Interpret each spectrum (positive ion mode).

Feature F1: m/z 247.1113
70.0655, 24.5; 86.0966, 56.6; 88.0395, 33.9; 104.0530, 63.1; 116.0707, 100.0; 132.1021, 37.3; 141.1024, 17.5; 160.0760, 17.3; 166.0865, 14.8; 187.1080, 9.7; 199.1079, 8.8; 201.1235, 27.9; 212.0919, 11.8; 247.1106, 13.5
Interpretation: [M+H]+ of C10H18N2O3S; a weak lead is Methionylproline, CSCCC(N)C(=O)N1CCCC1C(=O)O or something close to it. Class: Carboxylic acids and derivatives. Retention time: 4.9 min.
Possible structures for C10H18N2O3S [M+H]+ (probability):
- Methionylproline, CSCCC(N)C(=O)N1CCCC1C(=O)O, p=0.69
- not listed, p=0.31
Annotated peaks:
- m/z 70.0655 C4H8N+ (loss of C6H11NO3S)
- m/z 86.0966 C5H12N+ (loss of C5H7NO3S)
- m/z 88.0395 C3H6NO2+ (loss of C7H13NOS)
- m/z 104.0530 C4H10NS+ (loss of C6H9NO3)
- m/z 116.0707 C5H10NO2+ (loss of C5H9NOS)
- m/z 132.1021 C6H14NO2+ (loss of C4H5NOS)
- m/z 141.1024 C7H13N2O+ (loss of C3H6O2S)
- m/z 160.0760 C10H10NO+ (loss of H9NO2S)
- m/z 166.0865 C9H12NO2+ (loss of CH7NOS)
- m/z 187.1080 C8H15N2O3+ (loss of C2H4S)
- m/z 199.1079 C9H15N2O3+ (loss of CH4S)
- m/z 201.1235 C9H17N2O3+ (loss of CH2S)
- m/z 247.1106 C10H19N2O3S+ (precursor)

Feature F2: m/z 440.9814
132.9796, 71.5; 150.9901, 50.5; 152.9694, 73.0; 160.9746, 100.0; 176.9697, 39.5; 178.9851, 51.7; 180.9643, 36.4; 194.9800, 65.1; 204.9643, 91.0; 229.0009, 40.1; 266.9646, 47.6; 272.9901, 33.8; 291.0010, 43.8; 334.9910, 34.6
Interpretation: Reads as inorganic or metal-containing ion. Retention time: 4.9 min.

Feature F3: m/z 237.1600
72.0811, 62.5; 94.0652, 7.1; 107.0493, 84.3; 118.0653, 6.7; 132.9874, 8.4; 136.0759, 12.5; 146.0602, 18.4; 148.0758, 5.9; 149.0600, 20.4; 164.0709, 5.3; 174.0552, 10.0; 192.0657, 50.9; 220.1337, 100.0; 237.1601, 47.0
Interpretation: [M+H]+ of C13H20N2O2, probably N-(4-aminobutyl)-3-(4-hydroxyphenyl)propanimidic acid, NCCCCNC(=O)CCc1ccc(O)cc1. Retention time: 4.9 min.
Possible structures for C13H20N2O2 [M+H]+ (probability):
- N-(4-aminobutyl)-3-(4-hydroxyphenyl)propanimidic acid, NCCCCNC(=O)CCc1ccc(O)cc1, p=0.74
- not listed, p=0.26
Annotated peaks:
- m/z 72.0811 C4H10N+ (*CCCCN)
- m/z 94.0652 C6H8N+ (loss of C7H13NO2)
- m/z 107.0493 C7H7O+ hydroxybenzyl
- m/z 118.0653 C8H8N+ (loss of C5H13NO2)
- m/z 136.0759 C8H10NO+ (loss of C5H11NO)
- m/z 148.0758 C9H10NO+ (loss of C4H11NO)
- m/z 149.0600 C9H9O2+ (*C(=O)CCc1ccc(O)cc1)
- m/z 164.0709 C9H10NO2+ (*NC(=O)CCc1ccc(O)cc1)
- m/z 220.1337 C13H18NO2+ (loss of NH3)
- m/z 237.1601 C13H21N2O2+ (precursor)

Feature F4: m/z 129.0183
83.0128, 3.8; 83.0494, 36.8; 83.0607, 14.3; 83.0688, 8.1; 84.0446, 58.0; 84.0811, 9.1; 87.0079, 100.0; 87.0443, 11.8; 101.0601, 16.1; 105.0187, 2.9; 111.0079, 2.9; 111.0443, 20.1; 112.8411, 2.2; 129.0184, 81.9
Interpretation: Best ion formula, uncertain: C5H5O4+. May be an in-source fragment. Retention time: 4.9 min.

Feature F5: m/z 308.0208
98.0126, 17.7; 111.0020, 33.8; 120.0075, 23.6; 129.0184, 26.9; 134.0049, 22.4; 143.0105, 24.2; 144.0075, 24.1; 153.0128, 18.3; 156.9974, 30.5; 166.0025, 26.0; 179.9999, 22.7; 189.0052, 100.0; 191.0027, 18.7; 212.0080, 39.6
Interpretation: Probably not a sample metabolite as such: calcium adduct ion, CaC9H15NO6Cl+. Retention time: 4.9 min.

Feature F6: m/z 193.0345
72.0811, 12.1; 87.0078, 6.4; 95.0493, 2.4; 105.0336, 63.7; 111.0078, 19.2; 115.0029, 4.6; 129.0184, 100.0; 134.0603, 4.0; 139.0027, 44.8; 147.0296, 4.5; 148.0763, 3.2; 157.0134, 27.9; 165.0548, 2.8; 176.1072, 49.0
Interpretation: [M+H]+ of C6H8O7, probably Citric acid, O=C(O)CC(O)(CC(=O)O)C(=O)O. Class: Carboxylic acids and derivatives. Retention time: 4.9 min.
Possible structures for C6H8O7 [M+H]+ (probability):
- Citric acid, O=C(O)CC(O)(CC(=O)O)C(=O)O, p=0.87
- not listed, p=0.13
Annotated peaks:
- m/z 87.0078 C3H3O3+ (loss of C3H6O4)
- m/z 111.0078 C5H3O3+ (loss of CH6O4)
- m/z 115.0029 C4H3O4+ (loss of C2H6O3)
- m/z 129.0184 C5H5O4+ (loss of CH2O2 + H2O)
- m/z 147.0296 C5H7O5+ (loss of CH2O2)
- m/z 157.0134 C6H5O5+ (loss of 2 H2O)

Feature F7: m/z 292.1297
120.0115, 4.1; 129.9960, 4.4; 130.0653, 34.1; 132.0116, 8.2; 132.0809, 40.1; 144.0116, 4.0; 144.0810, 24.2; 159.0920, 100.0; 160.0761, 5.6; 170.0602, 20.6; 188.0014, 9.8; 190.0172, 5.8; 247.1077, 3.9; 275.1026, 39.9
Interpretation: Likely Trp-Ser, NC(Cc1c[nH]c2ccccc12)C(=O)NC(CO)C(=O)O or a close isomer (C14H17N3O4, [M+H]+). Class: Carboxylic acids and derivatives. Retention time: 5.0 min.
Possible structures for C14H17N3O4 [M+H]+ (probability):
- Trp-Ser, NC(Cc1c[nH]c2ccccc12)C(=O)NC(CO)C(=O)O, p=0.72
- not listed, p=0.28
Annotated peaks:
- m/z 130.0653 C9H8N+ (loss of C5H10N2O4)
- m/z 132.0809 C9H10N+ (loss of C5H8N2O4)
- m/z 144.0810 C10H10N+ (loss of C4H8N2O4)
- m/z 159.0920 C10H11N2+ (loss of C4H7NO4)
- m/z 160.0761 C10H10NO+ (loss of C4H8N2O3)
- m/z 170.0602 C11H8NO+ (loss of C3H10N2O3)
- m/z 275.1026 C14H15N2O4+ (loss of NH3)

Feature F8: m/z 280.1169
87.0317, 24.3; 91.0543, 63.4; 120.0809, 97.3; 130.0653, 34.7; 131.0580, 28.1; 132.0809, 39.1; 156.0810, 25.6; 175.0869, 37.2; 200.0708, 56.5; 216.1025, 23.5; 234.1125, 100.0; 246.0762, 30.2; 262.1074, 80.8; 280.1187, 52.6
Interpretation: Best ion formula, uncertain: C14H18NO5+. Retention time: 5.0 min.
Possible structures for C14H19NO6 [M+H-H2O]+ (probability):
- O=C(O)C(Cc1ccccc1)NCC(=O)C(O)C(O)CO, p=0.27
- O=C(O)C(Cc1ccccc1)NCC1(O)OCC(O)C1O, p=0.09
- not listed, p=0.64
Annotated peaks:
- m/z 91.0543 C7H7+ (loss of C7H11NO5)
- m/z 120.0809 C8H10N+ (loss of C6H8O5)
- m/z 130.0653 C9H8N+ (loss of C5H10O5)
- m/z 132.0809 C9H10N+ (loss of C5H8O5)
- m/z 156.0810 C11H10N+ (loss of C3H8O5)
- m/z 200.0708 C12H10NO2+ (loss of C2H8O3)
- m/z 216.1025 C13H14NO2+ (loss of CH2O2 + H2O)
- m/z 234.1125 C13H16NO3+ (loss of CH2O2)
- m/z 246.0762 C13H12NO4+ (loss of CH6O)
- m/z 262.1074 C14H16NO4+ (loss of H2O)
- m/z 280.1187 C14H18NO5+ (precursor)

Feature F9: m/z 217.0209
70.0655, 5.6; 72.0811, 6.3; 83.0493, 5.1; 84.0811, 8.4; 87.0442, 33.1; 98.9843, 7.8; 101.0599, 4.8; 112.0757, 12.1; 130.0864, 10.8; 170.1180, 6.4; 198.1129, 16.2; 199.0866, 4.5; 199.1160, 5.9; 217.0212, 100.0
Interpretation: No confident formula. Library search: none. Retention time: 5.0 min.

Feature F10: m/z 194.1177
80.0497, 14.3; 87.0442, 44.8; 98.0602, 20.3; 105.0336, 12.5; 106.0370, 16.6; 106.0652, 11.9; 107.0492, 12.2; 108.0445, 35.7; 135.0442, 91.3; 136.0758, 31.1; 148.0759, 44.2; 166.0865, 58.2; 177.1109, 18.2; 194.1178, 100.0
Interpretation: Ion C11H16NO2+, likely [M+H]+ of C11H15NO2; structure open. Retention time: 5.0 min.
Possible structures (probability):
- isoproterenol, CC(C)NCC(O)c1ccc(O)c(O)c1 as [M+H-H2O]+, p=0.05
- 2-phenyl-2-(propylamino)acetic acid, CCCNC(C(=O)O)c1ccccc1 as [M+H]+, p=0.05
- 2-phenyl-2-(propan-2-ylamino)acetic acid, CC(C)NC(C(=O)O)c1ccccc1 as [M+H]+, p=0.03
- not listed, p=0.87
Annotated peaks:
- m/z 80.0497 C5H6N+ (loss of C6H10O2)
- m/z 87.0442 C4H7O2+ (loss of C7H9N)
- m/z 98.0602 C5H8NO+ (loss of C6H8O)
- m/z 105.0336 C7H5O+ (loss of C4H11NO)
- m/z 106.0652 C7H8N+ (loss of C4H8O2)
- m/z 107.0492 C7H7O+ (loss of C4H9NO)
- m/z 108.0445 C6H6NO+ (loss of C5H10O)
- m/z 135.0442 C8H7O2+ (loss of C3H9N)
- m/z 136.0758 C8H10NO+ (loss of C3H6O)
- m/z 148.0759 C9H10NO+ (loss of C2H6O)
- m/z 166.0865 C9H12NO2+ (loss of C2H4)
- m/z 194.1178 C11H16NO2+ (precursor)

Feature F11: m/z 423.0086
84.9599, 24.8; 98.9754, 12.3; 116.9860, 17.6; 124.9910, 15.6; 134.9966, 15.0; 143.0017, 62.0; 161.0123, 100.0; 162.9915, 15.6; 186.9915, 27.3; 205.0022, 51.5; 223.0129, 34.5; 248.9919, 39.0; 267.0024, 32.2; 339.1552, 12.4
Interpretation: Reads as metal adduct ion. Retention time: 5.1 min.

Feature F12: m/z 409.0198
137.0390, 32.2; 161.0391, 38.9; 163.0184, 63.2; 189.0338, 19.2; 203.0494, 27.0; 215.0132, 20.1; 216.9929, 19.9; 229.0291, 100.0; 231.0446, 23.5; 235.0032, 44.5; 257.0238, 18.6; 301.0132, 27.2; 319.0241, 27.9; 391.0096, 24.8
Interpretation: Reads as metal adduct ion. Retention time: 5.1 min.

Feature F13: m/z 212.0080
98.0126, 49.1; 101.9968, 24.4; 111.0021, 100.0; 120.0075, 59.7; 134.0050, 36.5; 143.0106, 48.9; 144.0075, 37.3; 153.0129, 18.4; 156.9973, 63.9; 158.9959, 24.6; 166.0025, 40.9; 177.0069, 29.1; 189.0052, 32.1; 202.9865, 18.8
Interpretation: Neutral losses: CH2O2 to 166.0025. No confident formula. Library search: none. Retention time: 5.2 min.

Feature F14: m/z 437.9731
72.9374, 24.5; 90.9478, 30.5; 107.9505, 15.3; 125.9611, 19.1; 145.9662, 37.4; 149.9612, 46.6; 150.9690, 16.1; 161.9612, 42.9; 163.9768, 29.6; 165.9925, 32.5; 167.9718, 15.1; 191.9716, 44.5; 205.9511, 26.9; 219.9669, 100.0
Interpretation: Reads as inorganic or metal-containing ion. Retention time: 5.2 min.

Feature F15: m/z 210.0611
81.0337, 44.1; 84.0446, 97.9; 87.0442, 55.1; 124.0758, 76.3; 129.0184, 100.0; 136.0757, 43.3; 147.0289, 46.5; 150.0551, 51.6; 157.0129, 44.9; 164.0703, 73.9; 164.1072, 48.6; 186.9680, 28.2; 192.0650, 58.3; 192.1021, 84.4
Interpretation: The ion is C6H12NO7+. Retention time: 5.3 min.

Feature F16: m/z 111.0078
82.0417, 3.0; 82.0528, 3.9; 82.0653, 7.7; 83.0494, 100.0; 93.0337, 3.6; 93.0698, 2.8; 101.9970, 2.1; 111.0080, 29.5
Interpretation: The ion is C5H3O3+. May be an in-source fragment. Retention time: 5.3 min.

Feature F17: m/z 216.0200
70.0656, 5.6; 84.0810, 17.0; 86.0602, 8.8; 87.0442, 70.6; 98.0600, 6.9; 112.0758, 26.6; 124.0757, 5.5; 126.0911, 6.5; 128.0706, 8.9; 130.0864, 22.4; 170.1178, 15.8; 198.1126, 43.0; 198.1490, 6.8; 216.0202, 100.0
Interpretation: No confident formula. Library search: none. Retention time: 5.3 min.

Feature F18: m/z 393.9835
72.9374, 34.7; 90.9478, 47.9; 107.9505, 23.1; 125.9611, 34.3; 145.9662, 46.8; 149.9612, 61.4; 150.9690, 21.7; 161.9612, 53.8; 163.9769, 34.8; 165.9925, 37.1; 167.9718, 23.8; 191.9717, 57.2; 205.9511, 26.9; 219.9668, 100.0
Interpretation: Reads as inorganic or metal-containing ion. Retention time: 5.3 min.

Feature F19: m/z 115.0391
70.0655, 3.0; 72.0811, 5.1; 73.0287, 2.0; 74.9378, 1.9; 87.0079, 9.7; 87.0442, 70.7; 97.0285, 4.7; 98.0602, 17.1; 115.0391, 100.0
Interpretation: Ion C5H7O3+, likely [M+H]+ of C5H6O3; structure open. Retention time: 5.3 min.
Possible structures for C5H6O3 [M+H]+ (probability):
- 2,3-dihydro-1,4-dioxepin-5-one, O=C1C=COCCO1, p=0.10
- 2H-pyran-4,5-diol, OC1=CCOC=C1O, p=0.03
- not listed, p=0.87
Annotated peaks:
- m/z 87.0079 C3H3O3+ (loss of C2H4)
- m/z 87.0442 C4H7O2+ (loss of CO)
- m/z 97.0285 C5H5O2+ (loss of H2O)
- m/z 115.0391 C5H7O3+ (precursor)

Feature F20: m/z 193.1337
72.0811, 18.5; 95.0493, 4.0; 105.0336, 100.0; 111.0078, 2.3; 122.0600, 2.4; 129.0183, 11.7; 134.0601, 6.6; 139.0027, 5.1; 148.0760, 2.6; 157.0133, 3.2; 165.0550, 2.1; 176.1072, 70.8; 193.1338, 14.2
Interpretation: [M+H]+ of C11H16N2O, probably Aminobutyl benzamide, NCCCCNC(=O)c1ccccc1. Class: Benzene and substituted derivatives. Retention time: 5.3 min.
Possible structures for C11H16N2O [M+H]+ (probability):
- Aminobutyl benzamide, NCCCCNC(=O)c1ccccc1, p=0.75
- not listed, p=0.25
Annotated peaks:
- m/z 72.0811 C4H10N+ (*CCCCN)
- m/z 105.0336 C7H5O+ benzoyl
- m/z 134.0601 C8H8NO+ (*CNC(=O)c1ccccc1)
- m/z 176.1072 C11H14NO+ (loss of NH3)
- m/z 193.1338 C11H17N2O+ (precursor)

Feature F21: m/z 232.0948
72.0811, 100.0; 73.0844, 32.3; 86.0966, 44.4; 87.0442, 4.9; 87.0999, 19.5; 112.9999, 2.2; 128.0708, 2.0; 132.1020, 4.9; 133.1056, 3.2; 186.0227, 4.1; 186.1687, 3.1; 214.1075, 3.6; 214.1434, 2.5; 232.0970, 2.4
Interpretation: Small ions: 86.0966 C5H12N+, 72.0811 C4H10N+. Commonly read as 86.0966 (leucine or isoleucine immonium), though other structures fit. No confident formula. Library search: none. Retention time: 5.4 min.

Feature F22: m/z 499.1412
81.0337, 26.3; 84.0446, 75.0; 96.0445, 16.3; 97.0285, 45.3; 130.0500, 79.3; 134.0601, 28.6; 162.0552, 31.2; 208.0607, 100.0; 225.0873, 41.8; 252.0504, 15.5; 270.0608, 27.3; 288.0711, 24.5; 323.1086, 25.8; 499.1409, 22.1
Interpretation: Ion C17H27N2O15+, likely [M+H]+ of C17H26N2O15; structure open. Retention time: 5.4 min.
Annotated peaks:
- m/z 81.0337 C5H5O+
- m/z 84.0446 C4H6NO+
- m/z 96.0445 C5H6NO+
- m/z 97.0285 C5H5O2+
- m/z 130.0500 C5H8NO3+
- m/z 134.0601 C8H8NO+
- m/z 162.0552 C9H8NO2+
- m/z 208.0607 C10H10NO4+
- m/z 225.0873 C10H13N2O4+
- m/z 252.0504 C11H10NO6+
- m/z 270.0608 C11H12NO7+
- m/z 288.0711 C11H14NO8+
- m/z 323.1086 C11H19N2O9+ (loss of C6H8O6)
- m/z 499.1409 C17H27N2O15+ (precursor)

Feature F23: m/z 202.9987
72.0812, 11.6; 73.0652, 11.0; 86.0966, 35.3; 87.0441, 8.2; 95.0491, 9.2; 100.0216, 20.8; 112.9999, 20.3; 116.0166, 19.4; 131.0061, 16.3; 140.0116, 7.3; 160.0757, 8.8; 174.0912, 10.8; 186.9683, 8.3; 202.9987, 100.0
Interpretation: No confident formula. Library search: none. Retention time: 5.4 min.

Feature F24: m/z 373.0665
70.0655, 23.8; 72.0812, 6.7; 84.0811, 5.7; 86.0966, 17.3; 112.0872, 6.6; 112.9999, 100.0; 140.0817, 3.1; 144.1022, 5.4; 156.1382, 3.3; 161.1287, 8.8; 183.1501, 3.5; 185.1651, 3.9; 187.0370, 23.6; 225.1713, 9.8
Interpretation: Small ions: 161.1287 C7H17N2O2+, 144.1022 C7H14NO2+, 86.0966 C5H12N+, 84.0811 C5H10N+, 72.0812 C4H10N+, 70.0655 C4H8N+. Commonly read as 86.0966 (leucine or isoleucine immonium), 70.0655 (proline immonium), though other structures fit. No confident formula. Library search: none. Retention time: 5.4 min.

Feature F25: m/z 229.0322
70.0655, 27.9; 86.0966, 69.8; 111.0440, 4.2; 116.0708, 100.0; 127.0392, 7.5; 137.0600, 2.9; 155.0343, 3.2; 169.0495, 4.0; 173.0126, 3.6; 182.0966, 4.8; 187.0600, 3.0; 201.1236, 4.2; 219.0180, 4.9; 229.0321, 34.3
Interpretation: Small ions: 127.0392 C6H7O3+. No confident formula. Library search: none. Retention time: 5.4 min.

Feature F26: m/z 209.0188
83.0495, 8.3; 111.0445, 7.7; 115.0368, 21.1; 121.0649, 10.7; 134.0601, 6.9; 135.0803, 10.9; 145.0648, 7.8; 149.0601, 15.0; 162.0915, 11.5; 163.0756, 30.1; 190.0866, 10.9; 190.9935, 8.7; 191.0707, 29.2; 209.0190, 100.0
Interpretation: The ion is C4H11NaO6P+. This scan alone may not settle the call. Retention time: 5.5 min.

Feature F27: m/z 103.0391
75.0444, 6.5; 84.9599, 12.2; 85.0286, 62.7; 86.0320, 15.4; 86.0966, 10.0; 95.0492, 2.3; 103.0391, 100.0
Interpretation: Neutral losses: H2O to 85.0286, CO to 75.0444. Small ions: 85.0286 C4H5O2+, 75.0444 C3H7O2+. No confident formula. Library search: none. Retention time: 5.7 min.

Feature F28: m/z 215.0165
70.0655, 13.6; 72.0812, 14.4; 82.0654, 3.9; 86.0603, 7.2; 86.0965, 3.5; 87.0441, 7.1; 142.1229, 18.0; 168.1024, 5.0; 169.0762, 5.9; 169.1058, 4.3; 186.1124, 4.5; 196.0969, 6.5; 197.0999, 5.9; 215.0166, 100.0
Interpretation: Small ions: 87.0441 C4H7O2+. No confident formula. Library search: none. Retention time: 5.7 min.

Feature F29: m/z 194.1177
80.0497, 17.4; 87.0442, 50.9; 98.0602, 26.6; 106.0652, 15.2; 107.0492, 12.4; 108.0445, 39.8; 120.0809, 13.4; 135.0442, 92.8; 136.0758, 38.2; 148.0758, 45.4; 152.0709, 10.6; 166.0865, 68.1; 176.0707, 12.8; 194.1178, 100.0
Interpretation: Ion C11H16NO2+, likely [M+H]+ of C11H15NO2; structure open. Retention time: 5.8 min.
Possible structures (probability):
- isoproterenol, CC(C)NCC(O)c1ccc(O)c(O)c1 as [M+H-H2O]+, p=0.05
- 2-phenyl-2-(propylamino)acetic acid, CCCNC(C(=O)O)c1ccccc1 as [M+H]+, p=0.05
- 2-phenyl-2-(propan-2-ylamino)acetic acid, CC(C)NC(C(=O)O)c1ccccc1 as [M+H]+, p=0.03
- not listed, p=0.87
Annotated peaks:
- m/z 80.0497 C5H6N+ (loss of C6H10O2)
- m/z 87.0442 C4H7O2+ (loss of C7H9N)
- m/z 98.0602 C5H8NO+ (loss of C6H8O)
- m/z 106.0652 C7H8N+ (loss of C4H8O2)
- m/z 107.0492 C7H7O+ (loss of C4H9NO)
- m/z 108.0445 C6H6NO+ (loss of C5H10O)
- m/z 120.0809 C8H10N+ (loss of C3H6O2)
- m/z 135.0442 C8H7O2+ (loss of C3H9N)
- m/z 136.0758 C8H10NO+ (loss of C3H6O)
- m/z 148.0758 C9H10NO+ (loss of C2H6O)
- m/z 152.0709 C8H10NO2+ (loss of C3H6)
- m/z 166.0865 C9H12NO2+ (loss of C2H4)
- m/z 194.1178 C11H16NO2+ (precursor)

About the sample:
Sample origin: Solanum lycopersicum
Mass spectrometer: Q Exactive
Material: Placenta
Extract: methanol-water (1:1)
Method: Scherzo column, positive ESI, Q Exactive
Dataset: Tomato Endophyte Positive Mode
